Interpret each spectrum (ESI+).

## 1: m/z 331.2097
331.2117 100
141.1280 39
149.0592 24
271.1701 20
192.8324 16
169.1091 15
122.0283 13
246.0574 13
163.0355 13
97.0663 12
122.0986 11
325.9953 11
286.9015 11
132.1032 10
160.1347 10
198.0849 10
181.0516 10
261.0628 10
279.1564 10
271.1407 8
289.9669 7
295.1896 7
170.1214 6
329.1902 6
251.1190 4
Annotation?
Losses from the precursor: 2 H2O to 295.1896. Small ions: 132.1032 C6H14NO2+. Formula: undetermined. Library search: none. Retention time: 205 s.

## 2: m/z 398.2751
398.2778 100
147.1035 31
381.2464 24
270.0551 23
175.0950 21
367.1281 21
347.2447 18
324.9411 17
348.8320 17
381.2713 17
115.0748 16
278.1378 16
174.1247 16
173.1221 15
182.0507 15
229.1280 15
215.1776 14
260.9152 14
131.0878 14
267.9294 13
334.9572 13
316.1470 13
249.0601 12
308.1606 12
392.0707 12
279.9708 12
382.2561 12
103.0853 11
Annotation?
Losses from the precursor: NH3 to 381.2464. Small ions: 103.0853 C4H11N2O+. Formula: undetermined. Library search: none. Retention time: 215 s.

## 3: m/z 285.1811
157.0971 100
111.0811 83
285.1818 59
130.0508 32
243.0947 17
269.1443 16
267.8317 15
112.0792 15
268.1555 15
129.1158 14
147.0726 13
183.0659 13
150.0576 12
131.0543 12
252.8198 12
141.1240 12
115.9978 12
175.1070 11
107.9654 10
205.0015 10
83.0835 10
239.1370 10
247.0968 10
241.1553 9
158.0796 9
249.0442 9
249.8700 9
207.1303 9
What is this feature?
Likely formula C14H24N2O4 ([M+H]+, ion C14H25N2O4+). Retention time: 219 s.
Fragment ions: 285.1818 C14H25N2O4+ precursor; 268.1555 C14H22NO4+ (loss of NH3); 241.1553 C12H21N2O3+ (loss of C2H4O); 239.1370 C12H19N2O3+ (loss of C2H6O); 183.0659 C9H11O4+ (loss of C5H14N2); 175.1070 C7H15N2O3+ (loss of C7H10O); 158.0796 C7H12NO3+ (loss of C7H13NO); 157.0971 C7H13N2O2+ (loss of C7H12O2); 130.0508 C5H8NO3+ (loss of C9H17NO); 115.9978 C3H2NO4+ (loss of C11H23N); 111.0811 C7H11O+ (loss of C7H14N2O3)

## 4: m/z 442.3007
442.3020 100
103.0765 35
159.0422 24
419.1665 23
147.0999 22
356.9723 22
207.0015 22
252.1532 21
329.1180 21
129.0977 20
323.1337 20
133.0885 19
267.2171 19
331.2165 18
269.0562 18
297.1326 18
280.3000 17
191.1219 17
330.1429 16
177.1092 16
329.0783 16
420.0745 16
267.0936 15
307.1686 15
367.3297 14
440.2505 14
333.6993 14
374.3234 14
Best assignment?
Tentative composition C20H44NO9+. The call may need more than this one scan. Some main peaks are unassigned, so the spectrum may be mixed. Retention time: 220 s.

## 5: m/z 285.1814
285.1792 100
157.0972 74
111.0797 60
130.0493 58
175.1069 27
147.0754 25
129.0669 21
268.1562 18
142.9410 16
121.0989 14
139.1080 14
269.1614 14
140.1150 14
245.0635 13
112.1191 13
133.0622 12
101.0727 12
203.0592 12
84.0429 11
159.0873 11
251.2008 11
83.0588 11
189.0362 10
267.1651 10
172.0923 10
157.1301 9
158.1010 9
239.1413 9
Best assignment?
Likely formula C14H24N2O4 ([M+H]+, ion C14H25N2O4+). Likely class: Carboxylic acids and derivatives. Retention time: 221 s.
Fragment ions: 285.1792 C14H25N2O4+ precursor; 268.1562 C14H22NO4+ (loss of NH3); 175.1069 C7H15N2O3+ (loss of C7H10O); 157.0972 C7H13N2O2+ (loss of C7H12O2); 147.0754 C5H11N2O3+ (loss of C9H14O); 130.0493 C5H8NO3+ (loss of C9H17NO); 129.0669 C5H9N2O2+ (loss of C9H16O2); 111.0797 C7H11O+ (loss of C7H14N2O3); 84.0429 C4H6NO+; 83.0588 C4H7N2+

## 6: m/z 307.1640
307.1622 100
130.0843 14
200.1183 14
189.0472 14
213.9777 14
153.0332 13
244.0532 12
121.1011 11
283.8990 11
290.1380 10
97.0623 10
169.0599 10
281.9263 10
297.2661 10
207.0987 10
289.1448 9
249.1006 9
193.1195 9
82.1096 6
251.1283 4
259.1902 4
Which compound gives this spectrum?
Ion formula C14H24N2NaO4+; adduct and structure open. This ion alone may not settle the call. Retention time: 221 s.

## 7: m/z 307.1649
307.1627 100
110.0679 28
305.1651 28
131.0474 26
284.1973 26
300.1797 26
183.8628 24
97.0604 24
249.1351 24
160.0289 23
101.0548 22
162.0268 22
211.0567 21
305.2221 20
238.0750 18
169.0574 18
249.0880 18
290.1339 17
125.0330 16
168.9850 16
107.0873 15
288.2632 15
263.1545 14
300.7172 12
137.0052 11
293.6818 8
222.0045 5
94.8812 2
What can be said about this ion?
Ion formula C14H24N2NaO4+; adduct and structure open. This ion alone may not settle the call. Retention time: 223 s.

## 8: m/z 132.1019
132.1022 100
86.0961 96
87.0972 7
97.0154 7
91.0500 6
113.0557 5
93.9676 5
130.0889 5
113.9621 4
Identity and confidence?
Tentatively Leucine, CC(C)CC(N)C(=O)O or a related isomer (C6H13NO2, [M+H]+). Likely class: Carboxylic acids and derivatives. A better scan would help confirm this. Retention time: 224 s.
Fragment ions: 132.1022 C6H14NO2+ precursor; 86.0961 C5H12N+ (loss of CH2O2)
Possible structures for C6H13NO2 [M+H]+ (probability): Leucine, CC(C)CC(N)C(=O)O 0.60; Isoleucine, CCC(C)C(N)C(=O)O 0.05; other 0.35

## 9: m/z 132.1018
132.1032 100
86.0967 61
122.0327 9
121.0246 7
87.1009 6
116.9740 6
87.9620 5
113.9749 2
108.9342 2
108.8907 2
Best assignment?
Likely formula C6H13NO2 ([M+H]+, ion C6H14NO2+). Likely class: Carboxylic acids and derivatives. A better scan would help confirm this. Retention time: 226 s.
Fragment ions: 132.1032 C6H14NO2+ precursor; 86.0967 C5H12N+ (loss of CH2O2)
Possible structures for C6H13NO2 [M+H]+ (probability): Leucine, CC(C)CC(N)C(=O)O 0.45; Isoleucine, CCC(C)C(N)C(=O)O 0.06; other 0.49

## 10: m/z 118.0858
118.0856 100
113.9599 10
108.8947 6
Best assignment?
Tentative composition C5H12NO2+. A better scan would help confirm this. Retention time: 228 s.

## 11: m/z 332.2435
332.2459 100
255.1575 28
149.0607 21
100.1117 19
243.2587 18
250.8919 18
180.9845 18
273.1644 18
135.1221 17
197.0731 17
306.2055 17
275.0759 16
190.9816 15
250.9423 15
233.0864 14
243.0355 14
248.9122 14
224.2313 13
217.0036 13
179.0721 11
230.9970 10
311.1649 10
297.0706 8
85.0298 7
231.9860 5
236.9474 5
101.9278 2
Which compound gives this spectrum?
Small ions: 100.1117 C6H14N+, 85.0298 C4H5O2+. Formula: undetermined. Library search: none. Retention time: 229 s.

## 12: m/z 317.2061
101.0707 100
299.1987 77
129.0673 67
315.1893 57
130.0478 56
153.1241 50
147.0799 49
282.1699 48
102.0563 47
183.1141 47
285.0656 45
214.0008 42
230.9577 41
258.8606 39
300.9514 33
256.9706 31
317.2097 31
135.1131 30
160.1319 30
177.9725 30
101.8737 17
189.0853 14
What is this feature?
Likely formula C15H28N2O5 ([M+H]+, ion C15H29N2O5+). Retention time: 229 s.

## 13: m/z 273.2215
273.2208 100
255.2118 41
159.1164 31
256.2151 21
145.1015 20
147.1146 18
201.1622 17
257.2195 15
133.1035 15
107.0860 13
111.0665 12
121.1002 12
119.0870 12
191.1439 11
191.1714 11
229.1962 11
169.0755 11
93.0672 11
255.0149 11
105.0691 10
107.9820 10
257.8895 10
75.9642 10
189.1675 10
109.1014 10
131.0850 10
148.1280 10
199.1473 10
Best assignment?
Ion formula C19H29O+; adduct and structure open. Retention time: 231 s.

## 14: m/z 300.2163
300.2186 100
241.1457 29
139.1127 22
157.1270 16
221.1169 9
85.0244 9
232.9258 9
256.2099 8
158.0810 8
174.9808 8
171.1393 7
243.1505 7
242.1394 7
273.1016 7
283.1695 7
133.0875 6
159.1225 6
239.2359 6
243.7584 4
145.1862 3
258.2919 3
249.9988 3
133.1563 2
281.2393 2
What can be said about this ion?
Tentative composition C16H30NO4+. Retention time: 231 s.

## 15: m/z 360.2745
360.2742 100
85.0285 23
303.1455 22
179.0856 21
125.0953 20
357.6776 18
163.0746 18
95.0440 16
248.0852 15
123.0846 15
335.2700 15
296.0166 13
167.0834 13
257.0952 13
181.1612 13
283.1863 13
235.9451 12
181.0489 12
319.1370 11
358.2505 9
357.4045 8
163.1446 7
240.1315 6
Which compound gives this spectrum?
Tentative composition C19H38NO5+. Retention time: 232 s.

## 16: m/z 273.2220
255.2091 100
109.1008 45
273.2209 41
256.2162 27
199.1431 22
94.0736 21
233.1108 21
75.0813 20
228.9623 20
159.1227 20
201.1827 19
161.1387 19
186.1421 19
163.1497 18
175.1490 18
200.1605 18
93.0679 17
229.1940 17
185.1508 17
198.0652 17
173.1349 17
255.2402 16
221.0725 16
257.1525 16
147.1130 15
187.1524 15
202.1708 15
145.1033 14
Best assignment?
Tentative composition C19H29O+. Some main peaks are unassigned, so the spectrum may be mixed. Retention time: 234 s.

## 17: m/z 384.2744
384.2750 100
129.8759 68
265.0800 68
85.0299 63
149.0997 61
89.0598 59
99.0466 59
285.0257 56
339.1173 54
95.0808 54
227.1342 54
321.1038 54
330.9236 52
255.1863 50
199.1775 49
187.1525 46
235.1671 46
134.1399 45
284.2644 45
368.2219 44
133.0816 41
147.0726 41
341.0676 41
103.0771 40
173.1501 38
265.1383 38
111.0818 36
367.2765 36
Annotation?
Small ions: 111.0818 C7H11O+, 89.0598 C4H9O2+. Possible markers: 89.0598 (polyethylene glycol unit). Formula: undetermined. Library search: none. Retention time: 241 s.

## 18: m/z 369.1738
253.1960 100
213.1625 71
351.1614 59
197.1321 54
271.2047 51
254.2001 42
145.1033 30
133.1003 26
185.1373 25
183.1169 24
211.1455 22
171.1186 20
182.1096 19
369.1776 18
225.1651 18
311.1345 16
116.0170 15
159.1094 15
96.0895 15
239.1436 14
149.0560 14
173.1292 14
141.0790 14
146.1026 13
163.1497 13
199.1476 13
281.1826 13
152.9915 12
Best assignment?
Tentatively dehydroepiandrosterone sulfate, CC12CCC3C(CC=C4CC(OS(=O)(=O)O)CCC43C)C1CCC2=O (C19H28O5S, [M+H]+). Likely class: Steroids and steroid derivatives. Retention time: 245 s.
Fragment ions: 351.1614 C19H27O4S+ (loss of H2O); 271.2047 C19H27O+ (loss of H2O4S); 253.1960 C16H29S+ (loss of C3O5); 239.1436 C17H19O+ (loss of C2H10O4S); 213.1625 C16H21+ (loss of C3H8O5S); 199.1476 C15H19+ (loss of C4H10O5S); 197.1321 C15H17+ (loss of C4H12O5S); 185.1373 C11H21S+ (loss of C8H8O5); 183.1169 C14H15+ (loss of C5H14O5S); 171.1186 C10H19S+ (loss of C9H10O5); 145.1033 C8H17S+; 133.1003 C10H13+
Possible structures for C19H28O5S [M+H]+ (probability): dehydroepiandrosterone sulfate, CC12CCC3C(CC=C4CC(OS(=O)(=O)O)CCC43C)C1CCC2=O 0.68; CC1CC2C(CC=C3CC(OS(=O)(=O)O)CCC32C)C2CCC(=O)C12 0.18; other 0.14

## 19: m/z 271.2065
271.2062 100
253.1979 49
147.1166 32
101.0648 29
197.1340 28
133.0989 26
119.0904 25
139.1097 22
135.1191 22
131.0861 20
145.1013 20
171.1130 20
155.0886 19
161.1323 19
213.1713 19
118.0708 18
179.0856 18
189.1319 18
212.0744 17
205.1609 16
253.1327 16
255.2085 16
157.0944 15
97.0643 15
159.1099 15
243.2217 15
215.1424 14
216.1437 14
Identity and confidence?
Tentative composition C19H27O+. May be an in-source fragment. Some main peaks are unassigned, so the spectrum may be mixed. Retention time: 246 s.

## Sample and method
Species: Homo sapiens
MS platform: maXis
Study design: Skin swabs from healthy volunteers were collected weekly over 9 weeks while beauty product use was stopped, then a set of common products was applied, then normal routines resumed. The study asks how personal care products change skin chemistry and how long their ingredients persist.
Time: week 6
Material: skin swab, Armpit
Treatment: common beauty products applied
Clinical group: healthy
Method: C18 positive ESI, maXis Q-TOF
Dataset: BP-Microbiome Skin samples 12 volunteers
